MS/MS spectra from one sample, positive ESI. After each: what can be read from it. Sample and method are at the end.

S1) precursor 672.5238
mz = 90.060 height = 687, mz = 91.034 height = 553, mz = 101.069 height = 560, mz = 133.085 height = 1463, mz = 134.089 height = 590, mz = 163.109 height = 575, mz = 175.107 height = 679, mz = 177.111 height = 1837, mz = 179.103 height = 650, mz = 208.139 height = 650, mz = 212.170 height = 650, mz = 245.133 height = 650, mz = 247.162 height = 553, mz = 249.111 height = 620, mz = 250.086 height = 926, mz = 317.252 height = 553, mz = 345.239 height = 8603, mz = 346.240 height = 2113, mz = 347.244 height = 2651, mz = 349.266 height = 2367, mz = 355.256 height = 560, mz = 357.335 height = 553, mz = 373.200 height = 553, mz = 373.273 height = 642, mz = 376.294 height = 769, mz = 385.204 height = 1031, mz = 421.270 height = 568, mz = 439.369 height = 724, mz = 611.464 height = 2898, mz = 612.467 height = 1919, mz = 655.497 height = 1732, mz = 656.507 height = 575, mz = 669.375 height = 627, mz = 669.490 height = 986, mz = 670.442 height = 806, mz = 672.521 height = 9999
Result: Best ion formula, uncertain: C34H74NO11+. A better scan would help confirm this. Elutes at 440 s.
Assigned peaks: 133.085 C6H13O3+; 177.111 C8H17O4+; 249.111 C14H17O4+; 345.239 C22H33O3+; 357.335 C22H45O3+; 612.467 C31H66NO10+ (loss of C3H8O); 655.497 C34H71O11+ (loss of NH3); 672.521 precursor

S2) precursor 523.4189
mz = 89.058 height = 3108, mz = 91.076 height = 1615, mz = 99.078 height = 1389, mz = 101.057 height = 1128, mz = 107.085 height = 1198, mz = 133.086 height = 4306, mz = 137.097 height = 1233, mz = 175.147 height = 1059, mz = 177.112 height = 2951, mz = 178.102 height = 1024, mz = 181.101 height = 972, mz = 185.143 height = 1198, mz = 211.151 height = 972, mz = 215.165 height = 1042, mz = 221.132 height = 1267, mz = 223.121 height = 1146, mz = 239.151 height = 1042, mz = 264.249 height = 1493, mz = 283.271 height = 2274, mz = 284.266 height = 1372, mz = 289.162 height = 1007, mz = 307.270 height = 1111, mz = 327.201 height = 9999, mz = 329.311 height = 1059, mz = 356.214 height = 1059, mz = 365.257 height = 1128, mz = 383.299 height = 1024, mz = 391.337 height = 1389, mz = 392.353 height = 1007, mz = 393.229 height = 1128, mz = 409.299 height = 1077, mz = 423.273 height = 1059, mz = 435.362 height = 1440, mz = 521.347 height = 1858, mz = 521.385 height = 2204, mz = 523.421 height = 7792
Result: C28H59O8+; most likely C28H58O8 as [M+H]+. No structure assigned. Elutes at 444 s.

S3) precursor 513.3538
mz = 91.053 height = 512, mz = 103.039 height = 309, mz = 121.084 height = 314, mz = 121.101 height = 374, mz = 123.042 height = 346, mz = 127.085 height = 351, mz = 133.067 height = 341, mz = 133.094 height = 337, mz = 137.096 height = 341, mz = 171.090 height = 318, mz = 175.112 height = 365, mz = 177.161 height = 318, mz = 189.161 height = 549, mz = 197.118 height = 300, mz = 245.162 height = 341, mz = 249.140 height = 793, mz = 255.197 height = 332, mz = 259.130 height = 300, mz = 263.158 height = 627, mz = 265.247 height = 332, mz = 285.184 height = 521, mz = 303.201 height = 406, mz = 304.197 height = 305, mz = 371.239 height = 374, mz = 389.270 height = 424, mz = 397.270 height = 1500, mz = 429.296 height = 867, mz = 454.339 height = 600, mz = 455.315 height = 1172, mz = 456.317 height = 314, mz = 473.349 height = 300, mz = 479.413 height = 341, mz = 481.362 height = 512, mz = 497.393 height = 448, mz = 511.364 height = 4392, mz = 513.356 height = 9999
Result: Best ion formula, uncertain: C30H50NaO5+. Elutes at 450 s.

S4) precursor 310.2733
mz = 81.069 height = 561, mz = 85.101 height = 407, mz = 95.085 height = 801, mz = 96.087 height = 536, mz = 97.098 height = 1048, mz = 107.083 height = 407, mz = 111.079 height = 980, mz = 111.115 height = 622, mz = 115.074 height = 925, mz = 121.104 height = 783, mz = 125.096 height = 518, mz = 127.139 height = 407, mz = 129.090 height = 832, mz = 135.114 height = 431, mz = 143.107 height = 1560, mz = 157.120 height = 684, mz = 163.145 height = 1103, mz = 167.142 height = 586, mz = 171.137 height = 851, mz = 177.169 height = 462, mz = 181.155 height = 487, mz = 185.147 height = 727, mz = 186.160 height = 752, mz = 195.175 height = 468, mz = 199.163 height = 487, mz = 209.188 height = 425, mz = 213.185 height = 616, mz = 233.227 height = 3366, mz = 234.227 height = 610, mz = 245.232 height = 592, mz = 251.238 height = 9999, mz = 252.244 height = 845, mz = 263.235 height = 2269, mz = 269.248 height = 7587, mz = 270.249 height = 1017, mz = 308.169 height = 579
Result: The ion is C19H36NO2+. A better scan would help confirm this. Elutes at 451 s.

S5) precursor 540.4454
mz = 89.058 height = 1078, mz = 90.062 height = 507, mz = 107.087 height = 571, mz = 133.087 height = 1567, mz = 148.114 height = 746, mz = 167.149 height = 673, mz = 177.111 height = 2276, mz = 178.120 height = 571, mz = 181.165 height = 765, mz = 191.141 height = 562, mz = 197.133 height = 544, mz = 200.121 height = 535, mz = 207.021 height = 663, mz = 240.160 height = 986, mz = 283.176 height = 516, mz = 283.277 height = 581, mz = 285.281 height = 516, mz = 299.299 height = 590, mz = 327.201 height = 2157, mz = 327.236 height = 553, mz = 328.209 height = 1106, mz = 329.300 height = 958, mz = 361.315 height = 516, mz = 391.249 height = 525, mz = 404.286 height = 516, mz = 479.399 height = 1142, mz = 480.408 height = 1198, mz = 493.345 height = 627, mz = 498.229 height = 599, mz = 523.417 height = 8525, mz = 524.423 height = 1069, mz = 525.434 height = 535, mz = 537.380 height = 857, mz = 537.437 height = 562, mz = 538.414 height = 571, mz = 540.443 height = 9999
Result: Best ion formula, uncertain: C28H62NO8+. Another ion of the same compound would help confirm this. Elutes at 444 s.
Assigned peaks: 191.141 C13H19O+; 197.133 C15H17+; 240.160 C13H22NO3+; 327.201 C14H31O8+; 523.417 C28H59O8+ (loss of NH3); 540.443 precursor

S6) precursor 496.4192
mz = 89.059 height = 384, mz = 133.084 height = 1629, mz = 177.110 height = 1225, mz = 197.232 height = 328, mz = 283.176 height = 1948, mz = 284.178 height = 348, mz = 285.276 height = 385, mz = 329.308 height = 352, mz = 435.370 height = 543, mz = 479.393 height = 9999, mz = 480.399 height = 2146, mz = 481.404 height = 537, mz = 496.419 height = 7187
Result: Tentatively 3,6,9,12,15,18-Hexaoxadotriacontan-1-ol, CCCCCCCCCCCCCCOCCOCCOCCOCCOCCOCCO or a related isomer (C26H54O7, [M+NH4]+). Class: Organooxygen compounds. Elutes at 444 s.
Ranked candidates for C26H54O7 [M+NH4]+: 3,6,9,12,15,18-Hexaoxadotriacontan-1-ol, CCCCCCCCCCCCCCOCCOCCOCCOCCOCCOCCO: 0.67; something else: 0.33
Assigned peaks: 283.176 C12H27O7+; 479.393 C26H55O7+ (loss of NH3); 496.419 precursor

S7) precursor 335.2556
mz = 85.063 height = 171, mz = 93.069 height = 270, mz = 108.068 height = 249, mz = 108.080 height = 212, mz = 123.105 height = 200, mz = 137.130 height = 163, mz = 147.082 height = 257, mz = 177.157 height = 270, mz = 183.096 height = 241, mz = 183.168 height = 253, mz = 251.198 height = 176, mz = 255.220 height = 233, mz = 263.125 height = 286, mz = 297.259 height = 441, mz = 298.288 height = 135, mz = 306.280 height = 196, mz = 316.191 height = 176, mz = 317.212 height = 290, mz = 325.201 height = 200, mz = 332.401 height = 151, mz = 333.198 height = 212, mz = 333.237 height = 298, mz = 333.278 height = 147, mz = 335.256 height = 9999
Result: Best ion formula, uncertain: C21H35O3+. A better scan would help confirm this. Elutes at 451 s.

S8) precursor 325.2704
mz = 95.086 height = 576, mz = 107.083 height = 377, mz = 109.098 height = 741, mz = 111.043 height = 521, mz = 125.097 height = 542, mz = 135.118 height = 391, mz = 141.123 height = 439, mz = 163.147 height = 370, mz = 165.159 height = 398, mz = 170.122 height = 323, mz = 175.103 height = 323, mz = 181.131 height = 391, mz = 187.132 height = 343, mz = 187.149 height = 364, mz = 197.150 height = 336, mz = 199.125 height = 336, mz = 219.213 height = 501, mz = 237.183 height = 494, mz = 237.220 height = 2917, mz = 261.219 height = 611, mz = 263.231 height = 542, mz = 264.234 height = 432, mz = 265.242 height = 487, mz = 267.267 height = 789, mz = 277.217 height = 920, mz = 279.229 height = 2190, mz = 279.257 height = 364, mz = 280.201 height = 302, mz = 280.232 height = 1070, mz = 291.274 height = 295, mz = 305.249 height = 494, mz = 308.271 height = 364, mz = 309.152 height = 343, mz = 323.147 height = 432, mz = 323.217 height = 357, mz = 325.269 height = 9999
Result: Mass differences fit C2H6O to 279.229. Fragments with one fitting formula: 163.147 C12H19+, 95.086 C7H11+. Elutes at 450 s.

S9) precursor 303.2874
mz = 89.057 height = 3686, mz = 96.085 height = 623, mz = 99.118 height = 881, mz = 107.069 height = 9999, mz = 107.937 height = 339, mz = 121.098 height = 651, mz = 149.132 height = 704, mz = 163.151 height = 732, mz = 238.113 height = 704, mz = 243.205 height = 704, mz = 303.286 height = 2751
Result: C18H39O3+; most likely C18H38O3 as [M+H]+. No structure assigned. A better scan would help confirm this. Elutes at 448 s.
Ranked candidates for C18H38O3 [M+H]+: 2-(2-tetradecoxyethoxy)ethanol, CCCCCCCCCCCCCCOCCOCCO: 0.41; something else: 0.59
Assigned peaks: 107.069 C4H11O3+; 149.132 C11H17+; 303.286 precursor

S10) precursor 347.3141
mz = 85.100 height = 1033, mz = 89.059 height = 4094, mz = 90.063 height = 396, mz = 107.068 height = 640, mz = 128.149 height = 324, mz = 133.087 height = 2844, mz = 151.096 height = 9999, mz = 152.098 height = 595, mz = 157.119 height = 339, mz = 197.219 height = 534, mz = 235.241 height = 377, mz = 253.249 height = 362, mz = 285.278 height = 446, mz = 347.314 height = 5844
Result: Tentatively 2-[2-(2-tetradecoxyethoxy)ethoxy]ethanol, CCCCCCCCCCCCCCOCCOCCOCCO or a related isomer (C20H42O4, [M+H]+). Class: Organooxygen compounds. Elutes at 447 s.
Ranked candidates for C20H42O4 [M+H]+: 2-[2-(2-tetradecoxyethoxy)ethoxy]ethanol, CCCCCCCCCCCCCCOCCOCCOCCO: 0.41; something else: 0.59
Assigned peaks: 85.100 C6H13+; 151.096 C6H15O4+; 285.278 C18H37O2+ (loss of C2H6O2); 347.314 precursor

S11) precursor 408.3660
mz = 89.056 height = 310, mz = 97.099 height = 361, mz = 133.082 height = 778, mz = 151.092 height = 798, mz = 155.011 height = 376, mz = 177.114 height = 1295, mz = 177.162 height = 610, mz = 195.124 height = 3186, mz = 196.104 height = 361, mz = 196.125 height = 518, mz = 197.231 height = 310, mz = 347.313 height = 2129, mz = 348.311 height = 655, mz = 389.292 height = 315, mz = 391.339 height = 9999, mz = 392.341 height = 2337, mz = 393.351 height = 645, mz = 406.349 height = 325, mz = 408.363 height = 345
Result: Best ion formula, uncertain: C22H50NO5+. Another ion of the same compound would help confirm this. Elutes at 447 s.
Assigned peaks: 177.162 C13H21+; 347.313 C20H43O4+ (loss of C2H7NO); 348.311 C19H42NO4+ (loss of C3H8O); 391.339 C22H47O5+ (loss of NH3); 408.363 precursor

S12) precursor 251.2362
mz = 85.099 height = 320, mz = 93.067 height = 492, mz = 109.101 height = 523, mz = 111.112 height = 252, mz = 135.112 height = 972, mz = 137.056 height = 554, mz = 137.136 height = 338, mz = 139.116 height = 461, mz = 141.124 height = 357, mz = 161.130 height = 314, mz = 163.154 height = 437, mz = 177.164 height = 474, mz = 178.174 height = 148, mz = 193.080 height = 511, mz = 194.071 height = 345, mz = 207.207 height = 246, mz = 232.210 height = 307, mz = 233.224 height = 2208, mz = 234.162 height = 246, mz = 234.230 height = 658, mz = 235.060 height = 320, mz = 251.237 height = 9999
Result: C17H31O+; most likely C17H30O as [M+H]+. No structure assigned. Elutes at 453 s.

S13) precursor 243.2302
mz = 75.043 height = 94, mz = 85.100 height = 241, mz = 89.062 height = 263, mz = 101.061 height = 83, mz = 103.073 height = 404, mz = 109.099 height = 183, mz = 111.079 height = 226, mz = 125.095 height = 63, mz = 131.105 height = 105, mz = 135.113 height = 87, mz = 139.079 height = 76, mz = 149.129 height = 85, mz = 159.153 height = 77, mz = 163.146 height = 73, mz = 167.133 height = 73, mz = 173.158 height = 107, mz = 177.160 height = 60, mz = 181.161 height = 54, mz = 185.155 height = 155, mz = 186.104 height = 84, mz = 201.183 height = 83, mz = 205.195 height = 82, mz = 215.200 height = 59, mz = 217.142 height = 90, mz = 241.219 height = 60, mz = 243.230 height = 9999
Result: C15H31O2+; most likely C15H30O2 as [M+H]+. No structure assigned. Elutes at 440 s.

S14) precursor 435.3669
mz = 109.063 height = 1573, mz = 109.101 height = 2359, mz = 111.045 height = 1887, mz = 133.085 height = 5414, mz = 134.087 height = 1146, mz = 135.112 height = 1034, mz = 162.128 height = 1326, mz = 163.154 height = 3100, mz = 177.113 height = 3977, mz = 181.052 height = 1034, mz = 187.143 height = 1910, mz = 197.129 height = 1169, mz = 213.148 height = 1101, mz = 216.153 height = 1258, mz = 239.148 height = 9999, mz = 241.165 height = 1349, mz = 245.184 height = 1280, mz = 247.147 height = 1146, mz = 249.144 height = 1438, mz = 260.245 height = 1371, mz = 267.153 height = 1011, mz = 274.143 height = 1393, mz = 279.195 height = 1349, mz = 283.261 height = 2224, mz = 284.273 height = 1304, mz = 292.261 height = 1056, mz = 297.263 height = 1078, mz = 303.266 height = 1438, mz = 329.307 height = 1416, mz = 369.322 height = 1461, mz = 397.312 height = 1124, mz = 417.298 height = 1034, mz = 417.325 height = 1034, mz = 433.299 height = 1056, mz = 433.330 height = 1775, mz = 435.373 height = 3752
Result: Best ion formula, uncertain: C24H51O6+. Elutes at 447 s.

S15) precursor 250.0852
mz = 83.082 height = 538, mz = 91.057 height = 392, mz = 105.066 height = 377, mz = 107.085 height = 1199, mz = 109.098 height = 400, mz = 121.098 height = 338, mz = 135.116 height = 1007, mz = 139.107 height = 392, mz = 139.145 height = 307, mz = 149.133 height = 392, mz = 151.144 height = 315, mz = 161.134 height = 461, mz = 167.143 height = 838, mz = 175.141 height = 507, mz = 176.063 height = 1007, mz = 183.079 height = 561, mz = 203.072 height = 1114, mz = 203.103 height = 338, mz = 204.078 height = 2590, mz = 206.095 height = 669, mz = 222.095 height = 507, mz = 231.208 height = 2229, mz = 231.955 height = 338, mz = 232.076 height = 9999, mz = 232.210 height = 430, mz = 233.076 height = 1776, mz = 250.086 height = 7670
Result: Best ion formula, uncertain: C16H12NO2+. A better scan would help confirm this. Elutes at 443 s.
Assigned peaks: 183.079 C13H11O+ (loss of C3HNO); 204.078 C15H10N+ (loss of CH2O2); 206.095 C15H12N+ (loss of CO2); 232.076 C16H10NO+ (loss of H2O); 250.086 precursor

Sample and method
Organism or sample type: Homo sapiens
Acquired on: maXis
Preparation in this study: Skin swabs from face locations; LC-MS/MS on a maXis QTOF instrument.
Treatment: Colgate facial cleanser
Material: facial skin swab
Time: day 1, 0 hours after first use
Title: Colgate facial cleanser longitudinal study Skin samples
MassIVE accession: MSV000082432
